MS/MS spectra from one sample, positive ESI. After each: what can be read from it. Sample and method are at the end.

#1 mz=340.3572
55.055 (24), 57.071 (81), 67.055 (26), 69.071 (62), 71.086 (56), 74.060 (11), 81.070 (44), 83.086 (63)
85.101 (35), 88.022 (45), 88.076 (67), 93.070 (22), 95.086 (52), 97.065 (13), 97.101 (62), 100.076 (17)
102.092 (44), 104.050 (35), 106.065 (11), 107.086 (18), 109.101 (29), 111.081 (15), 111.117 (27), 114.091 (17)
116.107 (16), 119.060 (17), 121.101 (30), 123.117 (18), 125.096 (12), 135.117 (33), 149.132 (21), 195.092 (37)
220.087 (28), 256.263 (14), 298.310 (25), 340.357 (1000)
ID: C22H46NO+; most likely C22H45NO as [M+H]+. No structure assigned. RT 3317 s.
Peaks:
m/z 55.055 C4H7+
m/z 57.071 C4H9+
m/z 67.055 C5H7+
m/z 69.071 C5H9+
m/z 71.086 C5H11+
m/z 74.060 C3H8NO+
m/z 81.070 C6H9+
m/z 83.086 C6H11+
m/z 85.101 C6H13+
m/z 88.076 C4H10NO+
m/z 93.070 C7H9+
m/z 95.086 C7H11+
m/z 97.065 C6H9O+
m/z 97.101 C7H13+
m/z 100.076 C5H10NO+
m/z 102.092 C5H12NO+
m/z 107.086 C8H11+
m/z 109.101 C8H13+
m/z 111.081 C7H11O+
m/z 111.117 C8H15+
m/z 114.091 C6H12NO+
m/z 116.107 C6H14NO+
m/z 121.101 C9H13+
m/z 123.117 C9H15+
m/z 125.096 C8H13O+
m/z 135.117 C10H15+
m/z 149.132 C11H17+
m/z 256.263 C16H34NO+
m/z 340.357 precursor
Possible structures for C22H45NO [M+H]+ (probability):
Docosanamide, CCCCCCCCCCCCCCCCCCCCCC(N)=O 12%
something else 88%

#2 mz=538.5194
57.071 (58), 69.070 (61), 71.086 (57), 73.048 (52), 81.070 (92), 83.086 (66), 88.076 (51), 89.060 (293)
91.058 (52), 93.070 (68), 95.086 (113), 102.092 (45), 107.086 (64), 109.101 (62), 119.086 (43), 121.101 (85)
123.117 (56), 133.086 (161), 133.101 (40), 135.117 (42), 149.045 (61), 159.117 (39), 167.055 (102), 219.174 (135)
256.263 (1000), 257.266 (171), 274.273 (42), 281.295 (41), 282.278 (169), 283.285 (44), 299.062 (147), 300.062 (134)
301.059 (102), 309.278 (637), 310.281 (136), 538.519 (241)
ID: Best ion formula, uncertain: C34H68NO3+. RT 3332 s.
Peaks:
m/z 57.071 C4H9+
m/z 69.070 C5H9+
m/z 71.086 C5H11+
m/z 81.070 C6H9+
m/z 83.086 C6H11+
m/z 88.076 C4H10NO+
m/z 93.070 C7H9+
m/z 95.086 C7H11+
m/z 102.092 C5H12NO+
m/z 107.086 C8H11+
m/z 109.101 C8H13+
m/z 119.086 C9H11+
m/z 121.101 C9H13+
m/z 123.117 C9H15+
m/z 133.101 C10H13+
m/z 135.117 C10H15+
m/z 219.174 C15H23O+
m/z 256.263 C16H34NO+
m/z 309.278 C20H37O2+
m/z 538.519 precursor

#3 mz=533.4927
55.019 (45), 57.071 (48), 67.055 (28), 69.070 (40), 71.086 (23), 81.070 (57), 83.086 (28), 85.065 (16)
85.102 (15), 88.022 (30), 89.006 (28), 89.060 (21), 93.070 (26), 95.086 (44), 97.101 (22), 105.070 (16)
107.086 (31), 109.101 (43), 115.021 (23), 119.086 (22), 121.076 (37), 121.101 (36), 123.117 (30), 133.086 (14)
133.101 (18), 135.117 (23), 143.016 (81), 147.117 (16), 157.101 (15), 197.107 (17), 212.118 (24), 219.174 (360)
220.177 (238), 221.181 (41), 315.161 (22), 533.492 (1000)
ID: Small ions: 135.117 C10H15+, 123.117 C9H15+, 121.101 C9H13+, 121.076 C7H9N2+, 119.086 C9H11+, 109.101 C8H13+, 107.086 C8H11+, 97.101 C7H13+, 95.086 C7H11+, 93.070 C7H9+, 89.060 C4H9O2+, 83.086 C6H11+, 81.070 C6H9+, 71.086 C5H11+, 67.055 C5H7+. RT 3321 s.

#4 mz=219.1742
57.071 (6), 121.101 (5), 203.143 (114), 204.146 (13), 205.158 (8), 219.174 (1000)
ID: C15H23O+; most likely C15H22O as [M+H]+. No structure assigned. RT 3332 s.
Peaks:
m/z 57.071 C4H9+
m/z 121.101 C9H13+
m/z 203.143 C14H19O+
m/z 205.158 C14H21O+
m/z 219.174 precursor
Possible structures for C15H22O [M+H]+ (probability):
C=C(C)C1(CCC=C=O)CCC(C)=CC1C 15%
[(2R,3R,4R)-3-methoxy-4,5-dimethylhex-5-en-2-yl]benzene, C=C(C)C(C)C(OC)C(C)c1ccccc1 7%
2,2,3,4,5,6,7-heptamethyl-4H-1-benzofuran, CC1=C2OC(C)(C)C(C)=C2C(C)C(C)=C1C 5%
something else 73%

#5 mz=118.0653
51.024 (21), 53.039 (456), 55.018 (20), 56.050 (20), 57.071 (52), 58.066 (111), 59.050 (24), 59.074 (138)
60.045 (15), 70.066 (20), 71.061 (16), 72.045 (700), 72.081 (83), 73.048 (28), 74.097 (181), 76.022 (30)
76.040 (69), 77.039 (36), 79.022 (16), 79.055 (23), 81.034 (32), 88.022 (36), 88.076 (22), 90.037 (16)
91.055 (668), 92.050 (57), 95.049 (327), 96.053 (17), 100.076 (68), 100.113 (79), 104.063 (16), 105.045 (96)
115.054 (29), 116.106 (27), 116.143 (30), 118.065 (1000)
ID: Composition C8H8N+; not identified further. RT 3316 s.

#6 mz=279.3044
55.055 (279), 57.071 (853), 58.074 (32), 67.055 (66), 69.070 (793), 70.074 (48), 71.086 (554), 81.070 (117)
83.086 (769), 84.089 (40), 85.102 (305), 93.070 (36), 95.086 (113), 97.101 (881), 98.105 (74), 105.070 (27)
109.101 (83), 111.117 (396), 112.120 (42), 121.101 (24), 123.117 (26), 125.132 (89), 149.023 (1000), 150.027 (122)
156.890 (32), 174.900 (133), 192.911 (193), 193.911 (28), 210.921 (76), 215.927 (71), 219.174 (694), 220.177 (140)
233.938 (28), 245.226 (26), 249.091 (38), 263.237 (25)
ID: Composition C20H39+; not identified further. RT 3331 s.
Peaks:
m/z 55.055 C4H7+
m/z 57.071 C4H9+
m/z 67.055 C5H7+
m/z 69.070 C5H9+
m/z 71.086 C5H11+
m/z 81.070 C6H9+
m/z 83.086 C6H11+
m/z 85.102 C6H13+
m/z 95.086 C7H11+
m/z 97.101 C7H13+
m/z 109.101 C8H13+
m/z 111.117 C8H15+
m/z 125.132 C9H17+

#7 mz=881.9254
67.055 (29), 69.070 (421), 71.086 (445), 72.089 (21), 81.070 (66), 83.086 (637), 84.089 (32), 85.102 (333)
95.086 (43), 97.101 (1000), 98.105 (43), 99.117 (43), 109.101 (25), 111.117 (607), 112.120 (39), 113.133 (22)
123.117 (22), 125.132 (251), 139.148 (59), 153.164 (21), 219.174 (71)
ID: Small ions: 139.148 C10H19+, 125.132 C9H17+, 111.117 C8H15+, 97.101 C7H13+, 85.102 C6H13+, 83.086 C6H11+, 81.070 C6H9+. RT 3331 s.

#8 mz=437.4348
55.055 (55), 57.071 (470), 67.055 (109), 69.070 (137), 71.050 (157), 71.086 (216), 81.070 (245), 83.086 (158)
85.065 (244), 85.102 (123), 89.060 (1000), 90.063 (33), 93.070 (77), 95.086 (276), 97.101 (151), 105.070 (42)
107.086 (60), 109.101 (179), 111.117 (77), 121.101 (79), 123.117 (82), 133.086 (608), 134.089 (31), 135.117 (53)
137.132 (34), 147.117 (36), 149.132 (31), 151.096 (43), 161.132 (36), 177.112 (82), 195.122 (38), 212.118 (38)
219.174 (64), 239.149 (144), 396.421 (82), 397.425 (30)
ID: Small ions: 135.117 C10H15+, 133.086 C6H13O3+, 123.117 C9H15+, 121.101 C9H13+, 111.117 C8H15+, 109.101 C8H13+, 107.086 C8H11+, 97.101 C7H13+, 95.086 C7H11+, 93.070 C7H9+, 89.060 C4H9O2+, 85.102 C6H13+, 85.065 C5H9O+, 83.086 C6H11+, 81.070 C6H9+, 71.050 C4H7O+. RT 3317 s.

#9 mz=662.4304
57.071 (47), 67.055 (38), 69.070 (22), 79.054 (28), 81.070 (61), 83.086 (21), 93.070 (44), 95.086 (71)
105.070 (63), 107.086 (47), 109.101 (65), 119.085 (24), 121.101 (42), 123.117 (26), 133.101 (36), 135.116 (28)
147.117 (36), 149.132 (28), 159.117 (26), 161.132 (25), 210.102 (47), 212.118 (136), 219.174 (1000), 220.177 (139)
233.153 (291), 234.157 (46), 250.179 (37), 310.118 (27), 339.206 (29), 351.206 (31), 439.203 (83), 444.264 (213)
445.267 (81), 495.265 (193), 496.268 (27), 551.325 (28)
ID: Small ions: 109.101 C8H13+, 105.070 C8H9+, 95.086 C7H11+, 81.070 C6H9+. RT 3314 s.

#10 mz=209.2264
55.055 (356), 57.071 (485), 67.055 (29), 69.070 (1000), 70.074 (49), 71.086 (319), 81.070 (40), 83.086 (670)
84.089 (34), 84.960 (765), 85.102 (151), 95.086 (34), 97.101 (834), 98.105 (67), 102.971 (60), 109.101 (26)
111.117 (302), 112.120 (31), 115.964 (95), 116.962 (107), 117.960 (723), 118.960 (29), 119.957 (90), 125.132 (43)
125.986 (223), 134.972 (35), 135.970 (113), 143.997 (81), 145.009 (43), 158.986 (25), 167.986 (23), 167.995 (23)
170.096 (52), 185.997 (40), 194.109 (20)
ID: Best ion formula, uncertain: C15H29+. RT 3336 s.
Peaks:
m/z 55.055 C4H7+
m/z 57.071 C4H9+
m/z 69.070 C5H9+
m/z 71.086 C5H11+
m/z 83.086 C6H11+
m/z 85.102 C6H13+
m/z 97.101 C7H13+
m/z 111.117 C8H15+
m/z 125.132 C9H17+

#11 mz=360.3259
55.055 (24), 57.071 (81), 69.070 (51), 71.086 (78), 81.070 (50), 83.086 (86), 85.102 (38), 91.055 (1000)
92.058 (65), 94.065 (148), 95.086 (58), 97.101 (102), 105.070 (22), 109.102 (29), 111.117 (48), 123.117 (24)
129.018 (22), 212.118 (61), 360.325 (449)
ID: C24H42NO+; most likely C24H41NO as [M+H]+. No structure assigned. RT 3326 s.
Peaks:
m/z 57.071 C4H9+
m/z 69.070 C5H9+
m/z 71.086 C5H11+
m/z 81.070 C6H9+
m/z 83.086 C6H11+
m/z 91.055 C7H7+
m/z 94.065 C6H8N+
m/z 95.086 C7H11+
m/z 97.101 C7H13+
m/z 111.117 C8H15+
m/z 360.325 precursor

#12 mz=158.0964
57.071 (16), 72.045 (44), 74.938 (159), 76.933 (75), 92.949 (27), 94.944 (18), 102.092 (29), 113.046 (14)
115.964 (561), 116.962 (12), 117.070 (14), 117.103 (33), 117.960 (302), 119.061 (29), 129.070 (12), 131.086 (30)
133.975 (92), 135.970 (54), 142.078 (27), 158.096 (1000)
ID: Best ion formula, uncertain: C11H12N+. This spectrum alone may not be enough to confirm it. RT 3322 s.

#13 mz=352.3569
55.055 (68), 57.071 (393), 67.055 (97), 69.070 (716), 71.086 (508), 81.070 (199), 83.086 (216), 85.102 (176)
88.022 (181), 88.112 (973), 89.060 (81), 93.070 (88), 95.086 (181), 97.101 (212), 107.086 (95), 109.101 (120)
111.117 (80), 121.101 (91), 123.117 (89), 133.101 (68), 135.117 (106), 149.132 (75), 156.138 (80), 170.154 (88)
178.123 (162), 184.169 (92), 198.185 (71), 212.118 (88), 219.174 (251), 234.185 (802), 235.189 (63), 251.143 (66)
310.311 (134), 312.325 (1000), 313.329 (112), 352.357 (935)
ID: Composition C23H46NO+; not identified further. RT 3324 s.
Peaks:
m/z 55.055 C4H7+
m/z 57.071 C4H9+
m/z 67.055 C5H7+
m/z 69.070 C5H9+
m/z 71.086 C5H11+
m/z 81.070 C6H9+
m/z 83.086 C6H11+
m/z 85.102 C6H13+
m/z 88.112 C5H14N+
m/z 93.070 C7H9+
m/z 95.086 C7H11+
m/z 97.101 C7H13+
m/z 107.086 C8H11+
m/z 109.101 C8H13+
m/z 111.117 C8H15+
m/z 121.101 C9H13+
m/z 123.117 C9H15+
m/z 133.101 C10H13+
m/z 135.117 C10H15+
m/z 149.132 C11H17+
m/z 156.138 C9H18NO+
m/z 170.154 C10H20NO+
m/z 184.169 C11H22NO+
m/z 198.185 C12H24NO+
m/z 310.311 C20H40NO+
m/z 352.357 precursor

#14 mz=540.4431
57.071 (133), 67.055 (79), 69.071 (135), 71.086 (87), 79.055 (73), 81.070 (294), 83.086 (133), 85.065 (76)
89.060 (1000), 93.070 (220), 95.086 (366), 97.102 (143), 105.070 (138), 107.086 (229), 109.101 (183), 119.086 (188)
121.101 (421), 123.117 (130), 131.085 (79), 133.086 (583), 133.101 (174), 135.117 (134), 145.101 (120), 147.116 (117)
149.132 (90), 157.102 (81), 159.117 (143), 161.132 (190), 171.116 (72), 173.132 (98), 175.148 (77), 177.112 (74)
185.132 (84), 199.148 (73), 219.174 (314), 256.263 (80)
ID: Small ions: 173.132 C13H17+, 161.132 C12H17+, 159.117 C12H15+, 157.102 C12H13+, 145.101 C11H13+, 135.117 C10H15+, 133.101 C10H13+, 133.086 C6H13O3+, 131.085 C10H11+, 123.117 C9H15+, 121.101 C9H13+, 119.086 C9H11+, 109.101 C8H13+, 107.086 C8H11+, 105.070 C8H9+, 97.102 C7H13+, 95.086 C7H11+, 93.070 C7H9+, 89.060 C4H9O2+, 85.065 C5H9O+, 83.086 C6H11+, 81.070 C6H9+, 79.055 C6H7+, 71.086 C5H11+, 67.055 C5H7+. RT 3316 s.

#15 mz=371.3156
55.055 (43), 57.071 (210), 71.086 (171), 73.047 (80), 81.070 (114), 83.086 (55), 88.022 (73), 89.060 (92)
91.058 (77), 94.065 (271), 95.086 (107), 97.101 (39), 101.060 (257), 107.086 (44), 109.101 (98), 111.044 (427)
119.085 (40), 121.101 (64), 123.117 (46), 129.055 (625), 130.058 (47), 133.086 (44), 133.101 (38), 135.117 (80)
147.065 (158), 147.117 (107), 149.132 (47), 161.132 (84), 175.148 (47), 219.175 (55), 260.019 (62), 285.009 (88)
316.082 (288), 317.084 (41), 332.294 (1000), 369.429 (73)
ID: Composition C22H43O4+; not identified further. Likely class: Fatty Acyls. RT 3316 s.
Peaks:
m/z 55.055 C4H7+
m/z 57.071 C4H9+
m/z 71.086 C5H11+
m/z 81.070 C6H9+
m/z 83.086 C6H11+
m/z 95.086 C7H11+
m/z 101.060 C5H9O2+
m/z 107.086 C8H11+
m/z 109.101 C8H13+
m/z 111.044 C6H7O2+
m/z 119.085 C9H11+
m/z 121.101 C9H13+
m/z 123.117 C9H15+
m/z 129.055 C6H9O3+
m/z 135.117 C10H15+
m/z 147.065 C6H11O4+
m/z 147.117 C11H15+
m/z 149.132 C11H17+
m/z 161.132 C12H17+
m/z 175.148 C13H19+

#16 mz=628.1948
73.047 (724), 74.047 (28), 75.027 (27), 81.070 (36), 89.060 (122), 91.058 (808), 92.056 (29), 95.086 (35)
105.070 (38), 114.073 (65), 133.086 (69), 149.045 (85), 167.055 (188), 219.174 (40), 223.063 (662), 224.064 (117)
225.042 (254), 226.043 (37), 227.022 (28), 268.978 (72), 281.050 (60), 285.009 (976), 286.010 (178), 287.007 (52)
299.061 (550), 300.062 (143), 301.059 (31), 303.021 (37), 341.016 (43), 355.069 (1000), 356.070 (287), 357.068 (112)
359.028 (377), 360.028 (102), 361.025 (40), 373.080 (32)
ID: Likely siloxane background ion. RT 3335 s.

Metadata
Sample origin: Nelumbo nucifera
Acquired on: Q Exactive
Study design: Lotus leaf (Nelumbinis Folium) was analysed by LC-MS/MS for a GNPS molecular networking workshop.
Run details: method: Q Exactive; material: leaf
Title: Workshop molecular network
